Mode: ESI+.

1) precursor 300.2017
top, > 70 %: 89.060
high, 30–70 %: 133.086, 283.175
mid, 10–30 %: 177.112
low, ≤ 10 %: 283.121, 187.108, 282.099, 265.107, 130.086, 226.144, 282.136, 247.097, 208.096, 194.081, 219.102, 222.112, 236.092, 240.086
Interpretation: Best ion formula, uncertain: C12H30NO7+. This scan alone may not settle the call. Confidence 0.83. tR 3.0 min.
Candidates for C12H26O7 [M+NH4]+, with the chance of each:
- 23% Hexaethylene glycol, OCCOCCOCCOCCOCCOCCO
- 77% something else
Fragment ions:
- m/z 89.060 C4H9O2+
- m/z 130.086 C6H12NO2+
- m/z 133.086 C6H13O3+
- m/z 283.175 C12H27O7+ (NH3 lost)

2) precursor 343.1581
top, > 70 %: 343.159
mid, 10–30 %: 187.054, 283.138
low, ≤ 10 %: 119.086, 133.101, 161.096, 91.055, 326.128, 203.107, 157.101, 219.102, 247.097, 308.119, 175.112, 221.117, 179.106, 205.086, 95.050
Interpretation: Best ion formula, uncertain: C16H24NO7+. The selected precursor is its M+1 isotope peak. Confidence 0.53. tR 4.5 min.

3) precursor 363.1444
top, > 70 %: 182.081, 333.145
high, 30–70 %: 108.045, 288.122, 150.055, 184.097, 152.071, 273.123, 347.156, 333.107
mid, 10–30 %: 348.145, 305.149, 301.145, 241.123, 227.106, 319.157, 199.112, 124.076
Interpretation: Fragments with one fitting formula: 152.071 C8H10NO2+, 124.076 C7H10NO+, 108.045 C6H6NO+. Formula: undetermined. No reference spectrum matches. tR 4.9 min.

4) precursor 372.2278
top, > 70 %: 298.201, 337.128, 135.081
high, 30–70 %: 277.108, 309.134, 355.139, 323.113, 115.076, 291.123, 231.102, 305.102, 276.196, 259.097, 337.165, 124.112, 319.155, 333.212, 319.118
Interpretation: Probably not a sample metabolite as such: calcium adduct ion, CaC15H37N2O4Na+. Confidence 0.60. tR 5.3 min.

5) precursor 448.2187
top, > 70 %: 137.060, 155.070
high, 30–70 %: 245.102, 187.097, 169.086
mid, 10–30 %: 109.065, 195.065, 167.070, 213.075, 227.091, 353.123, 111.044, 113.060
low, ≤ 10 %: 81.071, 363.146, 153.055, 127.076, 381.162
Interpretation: Ion C20H34NO10+, likely [M+NH4]+ of C20H30O10; structure open. Confidence 0.89. tR 5.8 min.
Fragment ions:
- m/z 81.071 C6H9+
- m/z 109.065 C7H9O+
- m/z 111.044 C6H7O2+
- m/z 113.060 C6H9O2+
- m/z 127.076 C7H11O2+
- m/z 137.060 C8H9O2+
- m/z 153.055 C8H9O3+
- m/z 155.070 C8H11O3+
- m/z 167.070 C9H11O3+
- m/z 169.086 C9H13O3+
- m/z 187.097 C9H15O4+
- m/z 195.065 C10H11O4+
- m/z 353.123 C17H21O8+ (C3H13NO2 lost)
- m/z 363.146 C19H23O7+ (CH11NO3 lost)

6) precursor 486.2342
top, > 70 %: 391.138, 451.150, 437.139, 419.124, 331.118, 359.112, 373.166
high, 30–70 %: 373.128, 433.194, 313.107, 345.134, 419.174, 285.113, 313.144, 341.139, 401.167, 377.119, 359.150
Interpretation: The ion is C23H36NO10+. Much of the strong signal is not assigned to this ion. tR 6.2 min.

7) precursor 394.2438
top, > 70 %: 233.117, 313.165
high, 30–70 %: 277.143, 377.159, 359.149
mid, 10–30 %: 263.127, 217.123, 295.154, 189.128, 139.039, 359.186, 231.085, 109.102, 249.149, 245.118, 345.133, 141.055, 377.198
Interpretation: Fragments with one fitting formula: 139.039 C7H7O3+, 109.102 C8H13+. Formula: undetermined. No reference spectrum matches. tR 7.4 min.

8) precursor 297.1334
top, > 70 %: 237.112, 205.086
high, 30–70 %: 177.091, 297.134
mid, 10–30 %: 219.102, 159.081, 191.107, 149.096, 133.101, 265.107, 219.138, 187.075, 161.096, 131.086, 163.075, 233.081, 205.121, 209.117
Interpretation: Ion C15H21O6+, likely [M+H]+ of C15H20O6; structure open. Confidence 0.96. tR 7.5 min.
Fragment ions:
- m/z 131.086 C10H11+
- m/z 133.101 C10H13+
- m/z 149.096 C10H13O+
- m/z 159.081 C11H11O+
- m/z 161.096 C11H13O+
- m/z 163.075 C10H11O2+
- m/z 177.091 C11H13O2+
- m/z 187.075 C12H11O2+
- m/z 191.107 C12H15O2+
- m/z 205.086 C12H13O3+ (C3H8O3 lost)
- m/z 219.102 C13H15O3+ (C2H6O3 lost)
- m/z 219.138 C14H19O2+ (CH2O4 lost)
- m/z 233.081 C13H13O4+ (C2H8O2 lost)
- m/z 265.107 C14H17O5+ (CH4O lost)
- m/z 297.134 C15H21O6+ precursor

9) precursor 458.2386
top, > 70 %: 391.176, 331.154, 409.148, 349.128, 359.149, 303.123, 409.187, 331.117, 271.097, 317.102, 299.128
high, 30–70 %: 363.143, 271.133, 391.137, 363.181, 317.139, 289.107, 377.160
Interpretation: Ion C22H36NO9+, likely [M+NH4]+ of C22H32O9; structure open. Much of the strong signal is not assigned to this ion. tR 8.3 min.

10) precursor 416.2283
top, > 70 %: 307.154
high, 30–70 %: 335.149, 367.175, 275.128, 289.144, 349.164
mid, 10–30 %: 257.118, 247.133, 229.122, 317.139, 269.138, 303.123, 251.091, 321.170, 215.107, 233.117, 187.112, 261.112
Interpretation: Ion C20H34NO8+, likely [M+NH4]+ of C20H30O8; structure open. tR 9.1 min.

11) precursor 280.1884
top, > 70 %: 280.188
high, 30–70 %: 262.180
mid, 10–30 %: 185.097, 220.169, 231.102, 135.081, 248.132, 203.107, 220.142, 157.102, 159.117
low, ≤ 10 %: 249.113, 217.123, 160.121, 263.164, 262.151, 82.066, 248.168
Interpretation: Best ion formula, uncertain: C14H27NNaO3+. This scan alone may not settle the call. tR 9.2 min.

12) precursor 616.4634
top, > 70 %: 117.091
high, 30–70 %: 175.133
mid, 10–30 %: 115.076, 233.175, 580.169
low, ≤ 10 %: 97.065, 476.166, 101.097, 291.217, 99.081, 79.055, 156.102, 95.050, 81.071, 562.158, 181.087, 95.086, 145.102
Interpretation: Likely PPG (10), CC(O)COC(C)COC(C)COC(C)COC(C)COC(C)COC(C)COC(C)COC(C)COC(C)CO or a close isomer (C30H62O11, [M+NH4]+). Class: Organooxygen compounds. Confidence 0.84. tR 9.2 min.
Candidates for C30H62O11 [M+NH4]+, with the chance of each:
- 21% PPG (10), CC(O)COC(C)COC(C)COC(C)COC(C)COC(C)COC(C)COC(C)COC(C)COC(C)CO
- 79% something else
Fragment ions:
- m/z 79.055 C6H7+
- m/z 95.050 C6H7O+
- m/z 97.065 C6H9O+
- m/z 99.081 C6H11O+
- m/z 101.097 C6H13O+
- m/z 115.076 C6H11O2+
- m/z 117.091 C6H13O2+
- m/z 156.102 C8H14NO2+
- m/z 175.133 C9H19O3+
- m/z 233.175 C12H25O4+
- m/z 291.217 C15H31O5+

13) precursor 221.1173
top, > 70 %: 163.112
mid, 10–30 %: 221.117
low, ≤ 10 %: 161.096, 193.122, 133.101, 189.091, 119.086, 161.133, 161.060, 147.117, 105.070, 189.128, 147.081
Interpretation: The ion is C13H17O3+. This scan alone may not settle the call. Confidence 0.96. tR 9.3 min.
Fragment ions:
- m/z 105.070 C8H9+
- m/z 119.086 C9H11+
- m/z 133.101 C10H13+ (C3H4O3 lost)
- m/z 147.117 C11H15+ (C2H2O3 lost)
- m/z 161.060 C10H9O2+ (C3H8O lost)
- m/z 161.096 C11H13O+ (C2H4O2 lost)
- m/z 163.112 C11H15O+ (C2H2O2 lost)
- m/z 189.091 C12H13O2+ (CH4O lost)
- m/z 193.122 C12H17O2+ (CO lost)
- m/z 221.117 C13H17O3+ precursor

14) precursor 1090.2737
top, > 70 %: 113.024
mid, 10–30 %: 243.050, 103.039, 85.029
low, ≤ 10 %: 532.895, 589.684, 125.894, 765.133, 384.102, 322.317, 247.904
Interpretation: Fragments with one fitting formula: 113.024 C5H5O3+, 103.039 C4H7O3+, 85.029 C4H5O2+. Formula: undetermined. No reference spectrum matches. tR 9.3 min.

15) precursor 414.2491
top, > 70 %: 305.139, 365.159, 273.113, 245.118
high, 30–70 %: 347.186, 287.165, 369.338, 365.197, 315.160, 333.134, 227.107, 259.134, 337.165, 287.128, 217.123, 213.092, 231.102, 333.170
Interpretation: Ion C21H36NO7+, likely [M+NH4]+ of C21H32O7; structure open. Confidence 0.96. tR 9.5 min.
Fragment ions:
- m/z 213.092 C14H13O2+
- m/z 217.123 C14H17O2+
- m/z 227.107 C15H15O2+
- m/z 287.165 C18H23O3+
- m/z 315.160 C19H23O4+ (C2H13NO3 lost)
- m/z 333.170 C19H25O5+ (C2H11NO2 lost)
- m/z 337.165 C18H25O6+ (C3H11NO lost)
- m/z 347.186 C20H27O5+ (CH9NO2 lost)
- m/z 365.197 C20H29O6+ (CH7NO lost)

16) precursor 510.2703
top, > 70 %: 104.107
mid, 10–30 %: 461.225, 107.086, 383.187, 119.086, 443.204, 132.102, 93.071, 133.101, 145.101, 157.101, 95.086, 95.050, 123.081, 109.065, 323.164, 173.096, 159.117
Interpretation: Best ion formula, uncertain: C26H40NO9+. Confidence 0.56. tR 9.6 min.
Fragment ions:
- m/z 93.071 C7H9+
- m/z 95.050 C6H7O+
- m/z 95.086 C7H11+
- m/z 107.086 C8H11+
- m/z 109.065 C7H9O+
- m/z 119.086 C9H11+
- m/z 123.081 C8H11O+
- m/z 133.101 C10H13+
- m/z 145.101 C11H13+
- m/z 157.101 C12H13+
- m/z 159.117 C12H15+
- m/z 383.187 C23H27O5+

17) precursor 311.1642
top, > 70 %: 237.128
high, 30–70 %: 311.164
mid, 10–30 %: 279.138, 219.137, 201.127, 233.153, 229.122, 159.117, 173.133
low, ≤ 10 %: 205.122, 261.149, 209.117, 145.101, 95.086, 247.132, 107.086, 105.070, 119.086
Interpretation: Best ion formula, uncertain: C20H23O3+. Confidence 0.75. tR 9.7 min.
Fragment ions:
- m/z 95.086 C7H11+
- m/z 105.070 C8H9+
- m/z 107.086 C8H11+
- m/z 119.086 C9H11+
- m/z 145.101 C11H13+
- m/z 159.117 C12H15+
- m/z 173.133 C13H17+
- m/z 201.127 C14H17O+
- m/z 205.122 C13H17O2+
- m/z 209.117 C12H17O3+
- m/z 229.122 C15H17O2+ (C5H6O lost)
- m/z 237.128 C17H17O+ (C3H6O2 lost)
- m/z 261.149 C16H21O3+ (C4H2 lost)
- m/z 279.138 C19H19O2+ (CH4O lost)
- m/z 311.164 C20H23O3+ precursor

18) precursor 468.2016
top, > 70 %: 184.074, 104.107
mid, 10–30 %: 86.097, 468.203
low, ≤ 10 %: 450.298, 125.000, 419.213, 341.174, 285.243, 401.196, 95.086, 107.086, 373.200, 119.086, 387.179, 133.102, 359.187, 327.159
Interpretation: Fragments with one fitting formula: 104.107 C5H14NO+, 86.097 C5H12N+. Formula: undetermined. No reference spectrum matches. tR 9.7 min.

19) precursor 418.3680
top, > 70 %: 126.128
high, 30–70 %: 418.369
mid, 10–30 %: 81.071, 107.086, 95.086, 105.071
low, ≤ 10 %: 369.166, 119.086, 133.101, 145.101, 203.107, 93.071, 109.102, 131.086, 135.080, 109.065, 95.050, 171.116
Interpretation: Candidate ion formulas, none certain: C27H48NO2+, score 0.86. Top candidate: [M+H]+ of C27H47NO2. If C27H48NO2+: assigned ions: 203.107 C13H15O2+, 145.101 C11H13+, 135.080 C9H11O+, 133.101 C10H13+, 131.086 C10H11+, 126.128 C8H16N+, 119.086 C9H11+, 109.102 C8H13+, 109.065 C7H9O+, 107.086 C8H11+, 105.071 C8H9+, 95.086 C7H11+, 95.050 C6H7O+, 93.071 C7H9+, 81.071 C6H9+. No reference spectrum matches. tR 10.0 min.

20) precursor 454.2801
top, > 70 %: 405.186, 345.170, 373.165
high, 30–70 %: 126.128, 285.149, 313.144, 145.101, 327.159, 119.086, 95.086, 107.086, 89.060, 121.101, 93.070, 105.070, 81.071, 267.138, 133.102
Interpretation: The ion is C24H40NO7+. Confidence 1.00. tR 10.0 min.
Fragment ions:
- m/z 81.071 C6H9+
- m/z 93.070 C7H9+
- m/z 95.086 C7H11+
- m/z 105.070 C8H9+
- m/z 107.086 C8H11+
- m/z 119.086 C9H11+
- m/z 121.101 C9H13+
- m/z 133.102 C10H13+
- m/z 145.101 C11H13+

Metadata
Source given for the study: environmental samples
Mass spectrometer: Q Exactive
Run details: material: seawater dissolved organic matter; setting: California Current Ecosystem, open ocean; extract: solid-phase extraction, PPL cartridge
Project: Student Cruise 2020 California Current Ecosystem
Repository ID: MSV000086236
